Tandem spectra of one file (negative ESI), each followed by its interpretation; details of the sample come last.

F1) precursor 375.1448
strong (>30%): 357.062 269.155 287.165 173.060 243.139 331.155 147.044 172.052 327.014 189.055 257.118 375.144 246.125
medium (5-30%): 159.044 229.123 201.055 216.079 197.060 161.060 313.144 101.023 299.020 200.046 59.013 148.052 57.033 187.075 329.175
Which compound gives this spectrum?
C20H23O7-; most likely C20H24O7 as [M-H]-. No structure assigned. CE 27.5.
Chance of each structure for C20H24O7 [M-H]-: CC1C(=O)OC2CC34C5CC(C(C)(C)C)C36CC(=O)OC6OC4(C(=O)O5)C21 (9%); CC1C(=O)OC2CC34C5CC(C(C)(C)C)C36C=COC6OC4(C(=O)O5)C21O (7%); something else (84%)
Peaks: 375.144 C20H23O7- (precursor); 331.155 C19H23O5- (CO2 lost); 313.144 C19H21O4- (CH2O3 lost); 287.165 C18H23O3- (C2O4 lost); 269.155 C18H21O2-; 257.118 C16H17O3-; 246.125 C15H18O3-•; 243.139 C16H19O2-; 229.123 C15H17O2-; 216.079 C13H12O3-•; 201.055 C12H9O3-; 189.055 C11H9O3-; 173.060 C11H9O2-; 172.052 C11H8O2-•; 161.060 C10H9O2-; 159.044 C10H7O2-; 148.052 C9H8O2-•; 147.044 C9H7O2-

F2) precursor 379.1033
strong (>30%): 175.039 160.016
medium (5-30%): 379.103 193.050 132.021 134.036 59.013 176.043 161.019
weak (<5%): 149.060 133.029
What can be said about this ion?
C18H19O9-; most likely C18H20O9 as [M-H]-. No structure assigned. Class: Cinnamic acids and derivatives. CE 27.5.
Peaks: 379.103 C18H19O9- (precursor); 193.050 C10H9O4-; 175.039 C10H7O3-; 149.060 C9H9O2-; 134.036 C8H6O2-•

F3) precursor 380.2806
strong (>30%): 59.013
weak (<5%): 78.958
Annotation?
C22H38NO4-; most likely C22H39NO4 as [M-H]-. No structure assigned. CE 27.5.

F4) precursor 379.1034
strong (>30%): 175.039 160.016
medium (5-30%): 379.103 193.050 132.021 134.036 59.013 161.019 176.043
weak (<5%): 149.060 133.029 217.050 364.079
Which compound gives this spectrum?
C18H19O9-; most likely C18H20O9 as [M-H]-. No structure assigned. Class: Cinnamic acids and derivatives. CE 27.5.
Peaks: 379.103 C18H19O9- (precursor); 193.050 C10H9O4-; 175.039 C10H7O3-; 149.060 C9H9O2-; 134.036 C8H6O2-•; 133.029 C8H5O2-

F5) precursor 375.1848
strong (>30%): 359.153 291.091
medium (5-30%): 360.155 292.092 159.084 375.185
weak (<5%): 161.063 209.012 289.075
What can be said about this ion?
Tentative formulas, best first: C18H31O6S- (score 0.10, explains 55%). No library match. CE 27.5.

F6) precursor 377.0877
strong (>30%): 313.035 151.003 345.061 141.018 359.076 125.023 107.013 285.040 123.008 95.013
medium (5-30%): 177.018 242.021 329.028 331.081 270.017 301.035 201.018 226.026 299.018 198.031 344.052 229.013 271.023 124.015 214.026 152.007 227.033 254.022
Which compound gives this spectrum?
Mass differences fit H2O to 359.076, CH4O to 345.061. No confident formula. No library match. CE 27.5.

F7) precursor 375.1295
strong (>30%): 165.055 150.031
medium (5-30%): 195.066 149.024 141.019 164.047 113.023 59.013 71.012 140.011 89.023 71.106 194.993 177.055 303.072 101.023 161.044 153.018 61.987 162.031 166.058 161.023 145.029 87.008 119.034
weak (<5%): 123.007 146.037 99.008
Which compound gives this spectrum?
Mass differences fit C6H12O6 to 195.066. Low-mass fragments fit 150.031 C6H4N3O2-. No confident formula. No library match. CE 27.5.

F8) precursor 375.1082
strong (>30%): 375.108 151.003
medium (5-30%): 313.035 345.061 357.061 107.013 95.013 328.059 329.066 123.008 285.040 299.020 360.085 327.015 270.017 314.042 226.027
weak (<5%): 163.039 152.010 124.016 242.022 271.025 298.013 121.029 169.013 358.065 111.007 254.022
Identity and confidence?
C19H19O8-; most likely C19H20O8 as [M-H]-. No structure assigned. CE 27.5.
Peaks: 375.108 C19H19O8- (precursor); 360.085 C18H16O8-•; 345.061 C17H13O8- (C2H6 lost); 329.066 C17H13O7- (C2H6O lost); 328.059 C17H12O7-•; 313.035 C16H9O7- (C3H10O lost); 285.040 C15H9O6- (C4H10O2 lost); 169.013 C7H5O5-; 121.029 C7H5O2-
